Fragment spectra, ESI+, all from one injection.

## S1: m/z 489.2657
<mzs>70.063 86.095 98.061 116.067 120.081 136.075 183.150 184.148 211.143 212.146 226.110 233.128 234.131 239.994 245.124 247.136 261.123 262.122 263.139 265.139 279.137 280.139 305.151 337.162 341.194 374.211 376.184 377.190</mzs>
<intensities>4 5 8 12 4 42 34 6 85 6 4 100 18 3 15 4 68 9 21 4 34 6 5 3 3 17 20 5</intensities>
Tentatively CC(C)CC(N)C(=O)N1CCCC1C(=O)NC(Cc1ccc(O)cc1)C(=O)N1CCCC1C(=O)O or a related isomer (C25H36N4O6, [M+H]+). Class: Polypeptides. Confidence 0.52. Retention 2.4 min.
Chance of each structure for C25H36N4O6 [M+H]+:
CC(C)CC(N)C(=O)N1CCCC1C(=O)NC(Cc1ccc(O)cc1)C(=O)N1CCCC1C(=O)O, p=0.34
CCC(C)C(N)C(=O)N1CCCC1C(=O)NC(Cc1ccc(O)cc1)C(=O)N1CCCC1C(=O)O (in silico), p=0.06
none of these, p=0.60
Peaks:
377.190 C23H25N2O3+
376.184 C19H26N3O5+
305.151 C16H21N2O4+
263.139 C14H19N2O3+
262.122 C18H16NO+
261.123 C14H17N2O3+
245.124 C9H17N4O4+
233.128 C13H17N2O2+
211.143 C11H19N2O2+
183.150 C10H19N2O+
136.075 C8H10NO+
98.061 C5H8NO+
86.095 C5H12N+

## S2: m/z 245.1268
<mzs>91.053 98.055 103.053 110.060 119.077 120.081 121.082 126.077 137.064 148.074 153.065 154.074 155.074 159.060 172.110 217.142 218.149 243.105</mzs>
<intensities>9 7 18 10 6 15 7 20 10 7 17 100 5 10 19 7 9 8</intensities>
[M+H]+ of C14H16N2O2; probably cyclo(L-Phe-D-Pro), O=C1NC(Cc2ccccc2)C(=O)N2CCCC12 or a near isomer. Class: Carboxylic acids and derivatives. Confidence 0.79. Retention 2.4 min.
Chance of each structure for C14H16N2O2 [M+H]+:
cyclo(L-Phe-D-Pro), O=C1NC(Cc2ccccc2)C(=O)N2CCCC12, p=0.79
none of these, p=0.21
Peaks:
153.065 C7H9N2O2+
148.074 C9H10NO+
120.081 C8H10N+
110.060 C6H8NO+
103.053 C8H7+
91.053 C7H7+

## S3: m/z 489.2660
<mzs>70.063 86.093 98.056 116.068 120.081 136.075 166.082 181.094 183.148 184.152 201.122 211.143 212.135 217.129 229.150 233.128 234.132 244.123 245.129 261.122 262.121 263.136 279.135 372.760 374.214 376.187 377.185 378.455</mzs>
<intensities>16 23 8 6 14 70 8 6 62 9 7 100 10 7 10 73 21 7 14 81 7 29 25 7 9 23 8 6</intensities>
Tentatively CC(C)CC(N)C(=O)N1CCCC1C(=O)NC(Cc1ccc(O)cc1)C(=O)N1CCCC1C(=O)O or a related isomer (C25H36N4O6, [M+H]+). Class: Polypeptides. Confidence 0.52. Retention 2.4 min.
Chance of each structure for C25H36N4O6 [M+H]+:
CC(C)CC(N)C(=O)N1CCCC1C(=O)NC(Cc1ccc(O)cc1)C(=O)N1CCCC1C(=O)O, p=0.31
CCC(C)C(N)C(=O)N1CCCC1C(=O)NC(Cc1ccc(O)cc1)C(=O)N1CCCC1C(=O)O (in silico), p=0.07
none of these, p=0.62
Peaks:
245.129 C14H17N2O2+
233.128 C13H17N2O2+
217.129 C8H17N4O3+
211.143 C11H19N2O2+
201.122 C9H17N2O3+
183.148 C10H19N2O+
181.094 C4H13N4O4+
166.082 C4H12N3O4+
136.075 C8H10NO+
120.081 C8H10N+
70.063 C4H8N+

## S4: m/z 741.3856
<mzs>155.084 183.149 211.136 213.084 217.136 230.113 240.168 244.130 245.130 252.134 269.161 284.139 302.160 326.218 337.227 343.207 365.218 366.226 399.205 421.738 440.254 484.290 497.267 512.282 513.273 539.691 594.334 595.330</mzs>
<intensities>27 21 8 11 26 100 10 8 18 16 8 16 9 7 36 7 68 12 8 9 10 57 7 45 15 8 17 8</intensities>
Tentatively CCC(C)C(NC(=O)C1CCCN1C(=O)CNC(=O)C1CCCN1C(=O)C(N)Cc1ccccc1)C(=O)N1CCCC1C(=O)NC(CC(N)=O)C(=O)O or a related isomer (C36H52N8O9, [M+H]+). Class: Polypeptides. Confidence 0.65. Retention 2.6 min.
Chance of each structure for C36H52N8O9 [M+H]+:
CCC(C)C(NC(=O)C1CCCN1C(=O)CNC(=O)C1CCCN1C(=O)C(N)Cc1ccccc1)C(=O)N1CCCC1C(=O)NC(CC(N)=O)C(=O)O, p=0.65
none of these, p=0.35
Peaks:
252.134 C12H18N3O3+
240.168 C7H22N5O4+
217.136 C13H17N2O+
183.149 C10H19N2O+
155.084 C12H11+

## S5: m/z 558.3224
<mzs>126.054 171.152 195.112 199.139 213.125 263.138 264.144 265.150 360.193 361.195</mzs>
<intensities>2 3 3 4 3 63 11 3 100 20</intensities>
[M+H]+ of C29H43N5O6; probably CC(C)C(N)C(=O)NC(C(=O)N1CCCC1C(=O)N1CCCC1C(=O)NC(Cc1ccccc1)C(=O)O)C(C)C or a near isomer. Class: Polypeptides. Confidence 0.77. Retention 2.7 min.
Chance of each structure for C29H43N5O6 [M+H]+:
CC(C)C(N)C(=O)NC(C(=O)N1CCCC1C(=O)N1CCCC1C(=O)NC(Cc1ccccc1)C(=O)O)C(C)C, p=0.77
none of these, p=0.23
Peaks:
360.193 C19H26N3O4+
263.138 C14H19N2O3+

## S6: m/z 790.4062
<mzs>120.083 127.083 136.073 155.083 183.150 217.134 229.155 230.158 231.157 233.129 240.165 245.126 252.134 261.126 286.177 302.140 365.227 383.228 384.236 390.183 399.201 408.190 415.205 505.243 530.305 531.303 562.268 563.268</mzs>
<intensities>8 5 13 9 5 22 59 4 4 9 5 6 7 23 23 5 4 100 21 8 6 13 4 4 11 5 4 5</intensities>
[M+H]+ of C41H55N7O9; probably CCC(C)C(NC(=O)C1CCCN1C(=O)CNC(=O)C1CCCN1C(=O)C(Cc1ccccc1)NC(=O)C1CCCN1C(=O)C(N)Cc1ccc(O)cc1)C(=O)O or a near isomer. Confidence 0.71. Retention 3.0 min.
Chance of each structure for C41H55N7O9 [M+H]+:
CCC(C)C(NC(=O)C1CCCN1C(=O)CNC(=O)C1CCCN1C(=O)C(Cc1ccccc1)NC(=O)C1CCCN1C(=O)C(N)Cc1ccc(O)cc1)C(=O)O, p=0.71
none of these, p=0.29
Peaks:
252.134 C12H18N3O3+
240.165 C7H22N5O4+
233.129 C13H17N2O2+
229.155 C11H21N2O3+
217.134 C13H17N2O+
183.150 C10H19N2O+
155.083 C7H11N2O2+

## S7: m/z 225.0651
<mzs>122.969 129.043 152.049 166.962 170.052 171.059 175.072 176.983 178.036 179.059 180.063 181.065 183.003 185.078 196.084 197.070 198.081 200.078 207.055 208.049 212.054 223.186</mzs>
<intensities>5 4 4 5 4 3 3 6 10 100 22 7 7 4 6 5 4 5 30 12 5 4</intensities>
[M+H]+ of C13H8N2O2; probably phenazine-1-carboxylic acid, O=C(O)c1cccc2nc3ccccc3nc12 or a near isomer. A better scan would help confirm this. Confidence 0.88. Retention 3.0 min.
Chance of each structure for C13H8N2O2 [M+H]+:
phenazine-1-carboxylic acid, O=C(O)c1cccc2nc3ccccc3nc12, p=0.39
none of these, p=0.61
Peaks:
207.055 C13H7N2O+
197.070 C12H9N2O+
179.059 C12H7N2+

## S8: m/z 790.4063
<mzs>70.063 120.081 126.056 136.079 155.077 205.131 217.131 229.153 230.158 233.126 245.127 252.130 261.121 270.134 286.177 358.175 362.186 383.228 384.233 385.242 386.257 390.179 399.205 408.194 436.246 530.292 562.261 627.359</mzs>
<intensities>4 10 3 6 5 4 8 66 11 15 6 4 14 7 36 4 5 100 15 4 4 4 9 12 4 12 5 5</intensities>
[M+H]+ of C41H55N7O9; probably CCC(C)C(NC(=O)C1CCCN1C(=O)CNC(=O)C1CCCN1C(=O)C(Cc1ccccc1)NC(=O)C1CCCN1C(=O)C(N)Cc1ccc(O)cc1)C(=O)O or a near isomer. Confidence 0.71. Retention 3.0 min.
Chance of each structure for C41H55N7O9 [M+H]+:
CCC(C)C(NC(=O)C1CCCN1C(=O)CNC(=O)C1CCCN1C(=O)C(Cc1ccccc1)NC(=O)C1CCCN1C(=O)C(N)Cc1ccc(O)cc1)C(=O)O, p=0.71
none of these, p=0.29
Peaks:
229.153 C11H21N2O3+
120.081 C8H10N+

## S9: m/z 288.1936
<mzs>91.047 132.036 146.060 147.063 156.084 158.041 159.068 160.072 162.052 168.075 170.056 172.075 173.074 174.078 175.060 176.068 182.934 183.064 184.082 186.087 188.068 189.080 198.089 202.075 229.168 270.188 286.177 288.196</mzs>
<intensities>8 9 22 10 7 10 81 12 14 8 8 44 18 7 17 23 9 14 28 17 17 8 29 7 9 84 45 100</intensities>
Tentative composition C18H26NO2+. Retention 3.6 min.

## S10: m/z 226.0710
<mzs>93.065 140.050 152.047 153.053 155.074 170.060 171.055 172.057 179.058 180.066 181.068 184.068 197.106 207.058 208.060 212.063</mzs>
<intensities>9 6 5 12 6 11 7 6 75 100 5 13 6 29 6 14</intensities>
Likely phenazine-1-carboxylic acid, O=C(O)c1cccc2nc3ccccc3nc12 (C13H8N2O2, [M+H]+). The selected precursor is its M+1 isotope peak. Confidence 0.78. Retention 3.6 min.

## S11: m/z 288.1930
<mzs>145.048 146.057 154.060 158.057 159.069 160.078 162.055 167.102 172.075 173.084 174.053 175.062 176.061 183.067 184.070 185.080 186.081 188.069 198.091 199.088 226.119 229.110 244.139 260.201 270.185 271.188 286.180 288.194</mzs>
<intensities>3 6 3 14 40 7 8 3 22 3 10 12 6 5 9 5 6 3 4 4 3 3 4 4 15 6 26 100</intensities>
Tentative composition C18H26NO2+. Retention 3.7 min.

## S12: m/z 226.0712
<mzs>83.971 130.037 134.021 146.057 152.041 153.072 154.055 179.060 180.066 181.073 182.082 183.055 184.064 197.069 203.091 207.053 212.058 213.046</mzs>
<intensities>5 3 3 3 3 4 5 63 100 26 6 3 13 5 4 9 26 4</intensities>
Likely phenazine-1-carboxylic acid, O=C(O)c1cccc2nc3ccccc3nc12 (C13H8N2O2, [M+H]+). The selected precursor is its M+1 isotope peak. Confidence 0.81. Retention 3.7 min.

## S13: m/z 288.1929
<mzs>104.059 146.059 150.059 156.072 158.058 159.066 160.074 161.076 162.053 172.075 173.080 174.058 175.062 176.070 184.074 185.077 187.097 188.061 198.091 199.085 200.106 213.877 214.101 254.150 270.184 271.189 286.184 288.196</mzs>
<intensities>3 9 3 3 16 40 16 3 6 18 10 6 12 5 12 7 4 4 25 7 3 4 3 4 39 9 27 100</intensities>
Tentative composition C18H26NO2+. Confidence 0.76. Retention 3.7 min.
Peaks:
288.196 C18H26NO2+ (precursor)
270.184 C18H24NO+
200.106 C13H14NO+
176.070 C10H10NO2+
172.075 C11H10NO+
160.074 C10H10NO+
146.059 C9H8NO+

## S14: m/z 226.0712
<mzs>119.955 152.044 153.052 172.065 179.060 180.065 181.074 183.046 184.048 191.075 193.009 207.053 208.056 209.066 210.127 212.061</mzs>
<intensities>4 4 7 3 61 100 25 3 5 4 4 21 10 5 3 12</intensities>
Tentative composition C13H9N2O2+. The selected precursor is its M+1 isotope peak. Retention 3.7 min.

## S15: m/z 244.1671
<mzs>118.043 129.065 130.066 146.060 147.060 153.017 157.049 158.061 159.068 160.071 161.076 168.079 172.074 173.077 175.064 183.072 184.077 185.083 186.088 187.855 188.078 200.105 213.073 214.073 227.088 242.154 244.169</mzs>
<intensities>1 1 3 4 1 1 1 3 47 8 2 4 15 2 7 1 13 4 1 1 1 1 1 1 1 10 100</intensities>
Likely HHQ, CCCCCCCc1cc(=O)c2ccccc2[nH]1 (C16H21NO, [M+H]+). Class: Quinolines and derivatives. Confidence 0.86. Retention 3.8 min.
Chance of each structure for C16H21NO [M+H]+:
HHQ, CCCCCCCc1cc(=O)c2ccccc2[nH]1, p=0.86
none of these, p=0.14
Peaks:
244.169 C16H22NO+ (precursor)
172.074 C11H10NO+ (*CCc1cc(=O)c2ccccc2[nH]1)
158.061 C10H8NO+ (*Cc1cc(=O)c2ccccc2[nH]1)
146.060 C9H8NO+ (*c1cc(=O)c2ccccc2[nH]1)
130.066 C9H8N+

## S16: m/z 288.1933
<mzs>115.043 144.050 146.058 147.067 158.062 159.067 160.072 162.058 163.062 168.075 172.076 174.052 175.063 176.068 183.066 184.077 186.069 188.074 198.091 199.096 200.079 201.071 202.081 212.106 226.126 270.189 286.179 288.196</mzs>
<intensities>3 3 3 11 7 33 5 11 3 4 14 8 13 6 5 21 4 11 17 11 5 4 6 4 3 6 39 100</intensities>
Ion formula C18H26NO2+; adduct and structure open. Retention 3.9 min.

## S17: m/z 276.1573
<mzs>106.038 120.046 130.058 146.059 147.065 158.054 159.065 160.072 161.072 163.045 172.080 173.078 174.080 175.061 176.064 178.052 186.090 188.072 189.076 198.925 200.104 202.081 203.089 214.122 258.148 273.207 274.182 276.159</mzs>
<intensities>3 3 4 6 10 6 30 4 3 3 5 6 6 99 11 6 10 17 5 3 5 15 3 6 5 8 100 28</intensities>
Ion formula C16H22NO3+; adduct and structure open. Retention 4.0 min.

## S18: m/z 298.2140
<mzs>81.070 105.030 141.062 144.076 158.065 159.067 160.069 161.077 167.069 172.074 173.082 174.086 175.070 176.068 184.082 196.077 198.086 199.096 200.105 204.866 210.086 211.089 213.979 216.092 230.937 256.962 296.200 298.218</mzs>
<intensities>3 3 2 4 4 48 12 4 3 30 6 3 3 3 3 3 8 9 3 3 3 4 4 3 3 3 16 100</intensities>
Ion C20H28NO+, likely [M+H]+ of C20H27NO; structure open. Class: Quinolines and derivatives. Confidence 0.93. Retention 4.2 min.
Chance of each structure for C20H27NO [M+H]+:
2-undec-3-enyl-1H-quinolin-4-one, CCCCCCCC=CCCc1cc(=O)c2ccccc2[nH]1, p=0.05
3-ethyl-2-non-1-enyl-1H-quinolin-4-one, CCCCCCCC=Cc1[nH]c2ccccc2c(=O)c1CC, p=0.04
2-[(Z)-undec-4-enyl]-1H-quinolin-4-one, CCCCCCC=CCCCc1cc(=O)c2ccccc2[nH]1, p=0.04
none of these, p=0.87
Peaks:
298.218 C20H28NO+ (precursor)
200.105 C13H14NO+
172.074 C11H10NO+
81.070 C6H9+

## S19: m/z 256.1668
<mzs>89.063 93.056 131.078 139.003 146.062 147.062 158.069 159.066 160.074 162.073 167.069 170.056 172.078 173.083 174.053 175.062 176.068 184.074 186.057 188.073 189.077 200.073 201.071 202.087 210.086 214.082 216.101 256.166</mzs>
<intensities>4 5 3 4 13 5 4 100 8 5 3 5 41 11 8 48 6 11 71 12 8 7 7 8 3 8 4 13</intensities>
Ion formula C17H22NO+; adduct and structure open. Some main peaks are unassigned, so the spectrum may be mixed. Retention 4.2 min.

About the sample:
Species: Pseudomonas aeruginosa
MS platform: microTOF LC
Preparation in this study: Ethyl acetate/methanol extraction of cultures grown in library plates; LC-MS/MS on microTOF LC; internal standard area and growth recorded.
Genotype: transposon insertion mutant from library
Strain: PA14
Extract: ethyl acetate/methanol
Data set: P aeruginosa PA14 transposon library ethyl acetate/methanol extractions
Tags: proteomics
